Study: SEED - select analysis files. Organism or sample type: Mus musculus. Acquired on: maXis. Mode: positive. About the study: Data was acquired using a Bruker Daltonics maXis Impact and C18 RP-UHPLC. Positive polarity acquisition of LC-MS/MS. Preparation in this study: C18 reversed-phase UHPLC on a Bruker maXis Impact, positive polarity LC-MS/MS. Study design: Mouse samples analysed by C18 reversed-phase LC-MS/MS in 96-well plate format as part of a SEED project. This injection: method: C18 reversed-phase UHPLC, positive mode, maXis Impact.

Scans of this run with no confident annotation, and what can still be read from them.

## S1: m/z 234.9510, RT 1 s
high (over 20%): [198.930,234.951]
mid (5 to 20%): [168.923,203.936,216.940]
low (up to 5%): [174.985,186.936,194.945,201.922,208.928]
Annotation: Likely inorganic or metal-containing ion. Estimated probability 0.80.

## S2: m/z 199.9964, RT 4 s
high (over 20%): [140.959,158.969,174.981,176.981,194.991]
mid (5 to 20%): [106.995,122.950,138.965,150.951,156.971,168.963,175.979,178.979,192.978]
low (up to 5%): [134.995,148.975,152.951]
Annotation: Likely inorganic or metal-containing ion. Estimated probability 0.80.

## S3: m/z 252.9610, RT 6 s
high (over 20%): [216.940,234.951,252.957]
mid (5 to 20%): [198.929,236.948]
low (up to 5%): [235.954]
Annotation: Likely inorganic or metal-containing ion. Estimated probability 0.80.

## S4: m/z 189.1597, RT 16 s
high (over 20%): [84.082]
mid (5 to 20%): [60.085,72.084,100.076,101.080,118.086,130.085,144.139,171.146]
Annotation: Ion formula C9H21N2O2+; adduct and structure open. This scan alone may not settle the call. Some main peaks are unassigned, so the spectrum may be mixed.

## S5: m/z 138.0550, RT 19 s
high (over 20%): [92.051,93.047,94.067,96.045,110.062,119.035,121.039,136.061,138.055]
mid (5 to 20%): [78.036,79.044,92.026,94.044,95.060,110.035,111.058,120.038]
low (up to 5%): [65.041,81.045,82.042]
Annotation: Ion formula C7H8NO2+; adduct and structure open. This scan alone may not settle the call.

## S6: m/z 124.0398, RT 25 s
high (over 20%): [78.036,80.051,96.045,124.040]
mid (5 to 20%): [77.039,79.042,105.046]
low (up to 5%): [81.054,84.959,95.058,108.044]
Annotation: Ion formula C6H6NO2+; adduct and structure open. This scan alone may not settle the call.

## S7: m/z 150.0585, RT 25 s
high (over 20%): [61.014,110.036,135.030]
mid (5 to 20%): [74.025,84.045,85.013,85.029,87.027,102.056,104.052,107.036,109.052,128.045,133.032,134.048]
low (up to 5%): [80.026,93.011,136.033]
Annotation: Ion formula C5H12NO2S+; adduct and structure open. Some main peaks are unassigned, so the spectrum may be mixed.

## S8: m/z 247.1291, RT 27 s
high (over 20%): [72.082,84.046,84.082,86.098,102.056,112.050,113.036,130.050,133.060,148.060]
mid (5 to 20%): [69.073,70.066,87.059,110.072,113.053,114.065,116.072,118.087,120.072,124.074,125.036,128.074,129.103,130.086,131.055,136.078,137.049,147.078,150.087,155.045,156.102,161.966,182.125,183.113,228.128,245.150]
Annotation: Tentative composition C10H19N2O5+.

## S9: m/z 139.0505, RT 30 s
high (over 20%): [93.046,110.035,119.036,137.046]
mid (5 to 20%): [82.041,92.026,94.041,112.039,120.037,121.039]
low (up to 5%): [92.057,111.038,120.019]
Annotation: Likely Urocanic acid, O=C(O)C=Cc1cnc[nH]1 (C6H6N2O2, [M+H]+). Some main peaks are unassigned, so the spectrum may be mixed.

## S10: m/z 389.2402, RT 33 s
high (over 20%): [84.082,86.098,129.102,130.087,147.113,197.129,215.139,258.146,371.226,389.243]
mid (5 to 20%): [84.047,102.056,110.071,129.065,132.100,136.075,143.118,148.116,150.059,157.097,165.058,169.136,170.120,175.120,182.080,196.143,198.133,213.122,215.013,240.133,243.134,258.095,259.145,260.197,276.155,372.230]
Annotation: Tentatively glutamylleucyllysine, CC(C)CC(NC(=O)C(N)CCC(=O)O)C(=O)NC(CCCCN)C(=O)O or a related isomer (C17H32N4O6, [M+H]+). Class: Polypeptides. Estimated probability 0.52.
Peaks:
- 389.243 = C17H33N4O6+ (precursor)
- 276.155 = C11H22N3O5+
- 260.197 = C12H26N3O3+
- 259.145 = C15H19N2O2+
- 243.134 = C11H19N2O4+
- 215.139 = C10H19N2O3+
- 197.129 = C10H17N2O2+
- 157.097 = C7H13N2O2+
- 147.113 = C6H15N2O2+
- 143.118 = C7H15N2O+
- 130.087 = C6H12NO2+
- 129.065 = C5H9N2O2+
- 110.071 = C5H8N3+
- 84.082 = C5H10N+
Possible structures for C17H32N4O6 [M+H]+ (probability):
- glutamylleucyllysine, CC(C)CC(NC(=O)C(N)CCC(=O)O)C(=O)NC(CCCCN)C(=O)O, p=21%
- leucylglutamyllysine, CC(C)CC(N)C(=O)NC(CCC(=O)O)C(=O)NC(CCCCN)C(=O)O, p=9%
- glutamylisoleucyllysine, CCC(C)C(NC(=O)C(N)CCC(=O)O)C(=O)NC(CCCCN)C(=O)O, p=6%
- IEK, CCC(C)C(N)C(=O)NC(CCC(=O)O)C(=O)NC(CCCCN)C(=O)O, p=4%
- other, p=60%

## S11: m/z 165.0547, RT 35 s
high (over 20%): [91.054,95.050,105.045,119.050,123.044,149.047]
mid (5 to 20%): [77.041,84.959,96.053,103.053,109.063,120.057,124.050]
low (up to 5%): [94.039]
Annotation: Ion formula C9H9O3+; adduct and structure open. This scan alone may not settle the call. Estimated probability 0.97.
Peaks:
- 123.044 = C7H7O2+ (loss of C2H2O)
- 119.050 = C8H7O+ (loss of CH2O2)
- 95.050 = C6H7O+ (loss of C3H2O2)
- 91.054 = C7H7+ (loss of C2H2O3)

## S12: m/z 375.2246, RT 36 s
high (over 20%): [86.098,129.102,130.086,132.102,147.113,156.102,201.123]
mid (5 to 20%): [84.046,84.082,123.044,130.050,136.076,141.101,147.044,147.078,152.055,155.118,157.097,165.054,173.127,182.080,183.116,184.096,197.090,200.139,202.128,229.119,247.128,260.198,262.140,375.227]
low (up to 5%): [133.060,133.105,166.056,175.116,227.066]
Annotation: Tentatively aspartylisoleucyllysine, CCC(C)C(NC(=O)C(N)CC(=O)O)C(=O)NC(CCCCN)C(=O)O or a related isomer (C16H30N4O6, [M+H]+). Class: Polypeptides. Estimated probability 0.52.
Peaks:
- 375.227 = C16H31N4O6+ (precursor)
- 262.140 = C10H20N3O5+
- 260.198 = C12H26N3O3+
- 229.119 = C10H17N2O4+
- 201.123 = C9H17N2O3+
- 182.080 = C7H10N4O2+•
- 165.054 = C9H9O3+
- 157.097 = C7H13N2O2+
- 156.102 = C8H14NO2+
- 155.118 = C8H15N2O+
- 152.055 = C4H10NO5+
- 147.113 = C6H15N2O2+
- 147.044 = C9H7O2+
- 132.102 = C6H14NO2+
- 130.086 = C6H12NO2+
- 130.050 = C5H8NO3+
- 123.044 = C7H7O2+
Possible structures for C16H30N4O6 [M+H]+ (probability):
- aspartylisoleucyllysine, CCC(C)C(NC(=O)C(N)CC(=O)O)C(=O)NC(CCCCN)C(=O)O, p=6%
- aspartylleucyllysine, CC(C)CC(NC(=O)C(N)CC(=O)O)C(=O)NC(CCCCN)C(=O)O, p=4%
- other, p=90%

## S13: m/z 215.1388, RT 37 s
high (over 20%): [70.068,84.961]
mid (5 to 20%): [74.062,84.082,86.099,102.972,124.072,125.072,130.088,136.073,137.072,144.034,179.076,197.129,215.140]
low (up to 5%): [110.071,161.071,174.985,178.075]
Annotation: Ion formula C10H19N2O3+; adduct and structure open. This scan alone may not settle the call. Some main peaks are unassigned, so the spectrum may be mixed.

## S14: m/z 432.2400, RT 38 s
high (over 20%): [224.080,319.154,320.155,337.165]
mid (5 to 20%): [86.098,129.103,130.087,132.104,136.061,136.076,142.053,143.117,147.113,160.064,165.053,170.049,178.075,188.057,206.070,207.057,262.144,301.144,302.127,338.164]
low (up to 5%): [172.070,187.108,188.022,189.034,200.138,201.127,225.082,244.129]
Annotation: Low-mass fragments fit 147.113 C6H15N2O2+, 130.087 C6H12NO2+.

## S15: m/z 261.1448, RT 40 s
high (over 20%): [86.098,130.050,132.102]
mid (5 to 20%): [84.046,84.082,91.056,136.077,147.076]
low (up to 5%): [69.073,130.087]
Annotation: Likely formula C11H20N2O5 ([M+H]+, ion C11H21N2O5+). Class: Carboxylic acids and derivatives. Estimated probability 0.96.
Peaks:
- 147.076 = C5H11N2O3+
- 132.102 = C6H14NO2+
- 130.087 = C6H12NO2+
- 130.050 = C5H8NO3+
- 84.082 = C5H10N+
Possible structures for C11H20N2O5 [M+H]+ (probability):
- gamma-Glutamylleucine, CC(C)CC(NC(=O)CCC(N)C(=O)O)C(=O)O, p=22%
- gamma-Glu-Ile, CCC(C)C(NC(=O)CCC(N)C(=O)O)C(=O)O, p=9%
- 2-[[(4S)-4-amino-4-carboxybutanoyl]amino]hexanoic acid, CCCCC(NC(=O)CCC(N)C(=O)O)C(=O)O, p=5%
- Glu-Leu, CC(C)CC(NC(=O)C(N)CCC(=O)O)C(=O)O, p=4%
- other, p=60%

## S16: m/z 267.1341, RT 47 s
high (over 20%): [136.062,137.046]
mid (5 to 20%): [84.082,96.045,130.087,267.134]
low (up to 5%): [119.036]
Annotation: Ion formula C13H19N2O4+; adduct and structure open. This scan alone may not settle the call.
